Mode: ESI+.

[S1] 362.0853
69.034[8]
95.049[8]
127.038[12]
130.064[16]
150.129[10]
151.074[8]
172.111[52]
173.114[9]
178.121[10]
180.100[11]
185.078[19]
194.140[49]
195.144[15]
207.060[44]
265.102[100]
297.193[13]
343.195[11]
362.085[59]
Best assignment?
The ion is C12H21NNaO8S+. Elutes at 261 s.

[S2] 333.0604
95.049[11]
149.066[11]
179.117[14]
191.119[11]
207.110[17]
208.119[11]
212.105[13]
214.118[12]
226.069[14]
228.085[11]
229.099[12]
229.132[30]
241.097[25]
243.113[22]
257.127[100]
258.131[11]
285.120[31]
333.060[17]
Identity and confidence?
The ion is C12H14N4NaO4S+. This ion alone may not settle the call. Some main peaks are unassigned, so the spectrum may be mixed. Elutes at 261 s.

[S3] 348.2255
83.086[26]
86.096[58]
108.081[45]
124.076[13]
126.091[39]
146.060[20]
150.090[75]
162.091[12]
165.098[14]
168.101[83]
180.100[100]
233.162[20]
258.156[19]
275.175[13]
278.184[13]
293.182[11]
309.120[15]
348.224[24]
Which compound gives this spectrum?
Small ions: 86.096 C5H12N+, 83.086 C6H11+. Commonly read as 86.096 (leucine or isoleucine immonium), though other structures fit. No formula scored well. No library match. Elutes at 263 s.

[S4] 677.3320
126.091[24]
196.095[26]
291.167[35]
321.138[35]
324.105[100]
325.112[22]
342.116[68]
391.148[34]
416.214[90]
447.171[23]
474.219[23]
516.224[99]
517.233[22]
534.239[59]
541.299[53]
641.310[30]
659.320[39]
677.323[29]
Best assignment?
Neutral losses: H2O to 659.320, 2 H2O to 641.310. Ranked ion formulas (unconfirmed): C40H45N4O6+ (100% of fragment height); C34H49N2O12+ (100% of fragment height). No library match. Elutes at 276 s.

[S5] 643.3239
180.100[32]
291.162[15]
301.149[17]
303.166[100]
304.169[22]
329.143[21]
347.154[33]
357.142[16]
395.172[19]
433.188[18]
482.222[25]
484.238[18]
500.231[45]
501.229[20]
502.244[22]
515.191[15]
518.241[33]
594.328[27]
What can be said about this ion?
Ranked ion formulas (unconfirmed): C34H47N2O10+ (100% of fragment height). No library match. Elutes at 287 s.

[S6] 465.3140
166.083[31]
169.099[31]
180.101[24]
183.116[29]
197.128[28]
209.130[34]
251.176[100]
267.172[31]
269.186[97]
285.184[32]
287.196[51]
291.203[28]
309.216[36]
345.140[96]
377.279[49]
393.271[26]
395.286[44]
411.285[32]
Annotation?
Neutral losses: 3 H2O to 411.285. No formula scored well. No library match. Elutes at 289 s.

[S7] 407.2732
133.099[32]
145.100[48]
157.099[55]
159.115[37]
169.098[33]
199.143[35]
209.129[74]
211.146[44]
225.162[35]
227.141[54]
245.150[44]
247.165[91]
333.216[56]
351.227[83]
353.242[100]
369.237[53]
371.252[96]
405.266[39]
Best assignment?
Neutral losses: 2 H2O to 371.252, 3 H2O to 353.242. No formula scored well. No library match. Elutes at 289 s.

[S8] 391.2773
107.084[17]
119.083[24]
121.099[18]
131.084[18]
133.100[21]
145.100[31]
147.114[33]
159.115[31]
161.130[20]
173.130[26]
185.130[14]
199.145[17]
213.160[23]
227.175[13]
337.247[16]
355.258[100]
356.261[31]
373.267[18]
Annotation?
Neutral losses: H2O to 373.267, 2 H2O to 355.258, 3 H2O to 337.247. No formula scored well. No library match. Elutes at 293 s.

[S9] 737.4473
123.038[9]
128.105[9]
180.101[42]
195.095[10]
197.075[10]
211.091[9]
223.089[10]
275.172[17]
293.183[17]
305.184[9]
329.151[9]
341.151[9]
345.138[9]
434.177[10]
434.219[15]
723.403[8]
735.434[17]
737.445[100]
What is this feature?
No formula scored well. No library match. Elutes at 294 s.

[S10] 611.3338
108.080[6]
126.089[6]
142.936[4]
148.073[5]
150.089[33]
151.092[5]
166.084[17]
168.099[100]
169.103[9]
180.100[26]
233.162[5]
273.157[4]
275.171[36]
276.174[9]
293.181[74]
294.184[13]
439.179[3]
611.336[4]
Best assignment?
Ion formula probably C33H45N4O7+. The selected precursor is its M+2 isotope peak. Estimated probability 0.64. Elutes at 316 s.

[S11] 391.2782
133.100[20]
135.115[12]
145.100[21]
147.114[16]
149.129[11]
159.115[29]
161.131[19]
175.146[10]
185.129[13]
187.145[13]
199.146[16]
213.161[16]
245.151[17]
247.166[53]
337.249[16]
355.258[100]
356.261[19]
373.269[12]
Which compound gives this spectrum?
Neutral losses: H2O to 373.269, 2 H2O to 355.258, 3 H2O to 337.249. Ranked ion formulas (unconfirmed): C19H39N2O6+ (90% of fragment height). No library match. Elutes at 318 s.

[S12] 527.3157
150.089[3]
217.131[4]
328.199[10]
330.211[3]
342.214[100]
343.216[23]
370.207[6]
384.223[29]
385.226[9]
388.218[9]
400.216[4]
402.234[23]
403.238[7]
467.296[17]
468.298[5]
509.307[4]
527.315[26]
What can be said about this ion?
Neutral losses: C2H4O2 to 467.296. Ranked ion formulas (unconfirmed): C27H47N2O6S+ (100% of fragment height). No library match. Elutes at 327 s.

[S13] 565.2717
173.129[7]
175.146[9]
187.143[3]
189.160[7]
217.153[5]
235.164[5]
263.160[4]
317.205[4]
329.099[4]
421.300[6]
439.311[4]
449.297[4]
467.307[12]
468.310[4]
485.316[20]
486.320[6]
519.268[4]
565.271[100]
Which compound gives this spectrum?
Neutral losses: CH2O2 to 519.268, SO3 to 485.316. No formula scored well. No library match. Elutes at 347 s.

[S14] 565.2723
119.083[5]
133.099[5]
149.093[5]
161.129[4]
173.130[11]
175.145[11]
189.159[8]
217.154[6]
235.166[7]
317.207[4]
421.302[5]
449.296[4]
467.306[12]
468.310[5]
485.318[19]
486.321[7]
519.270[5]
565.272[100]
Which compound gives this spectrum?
Neutral losses: CH2O2 to 519.270, SO3 to 485.318. No formula scored well. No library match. Elutes at 348 s.

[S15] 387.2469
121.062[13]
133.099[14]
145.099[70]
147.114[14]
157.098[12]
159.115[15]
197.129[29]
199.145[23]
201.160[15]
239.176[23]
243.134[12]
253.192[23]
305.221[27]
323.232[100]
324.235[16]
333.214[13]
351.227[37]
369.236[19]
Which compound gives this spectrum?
Neutral losses: H2O to 369.236, 2 H2O to 351.227, 3 H2O to 333.214, CH2O2 + H2O to 323.232. Ranked ion formulas (unconfirmed): C19H35N2O6+ (100% of fragment height). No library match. Elutes at 360 s.

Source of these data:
Sample origin: Homo sapiens
Acquired on: maXis
Study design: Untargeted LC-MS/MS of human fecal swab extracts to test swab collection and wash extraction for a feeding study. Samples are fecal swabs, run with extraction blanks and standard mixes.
Preparation in this study: Dry fecal swabs extracted with 90% ethanol, resuspended in 50% methanol; internal standards sulfonamides; C18 reverse-phase UHPLC, Bruker maXis Impact HD, positive ESI.
Extract: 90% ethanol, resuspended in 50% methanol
Material: feces (swab extract)
Method: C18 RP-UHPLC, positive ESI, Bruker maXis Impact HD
Title: feeding study
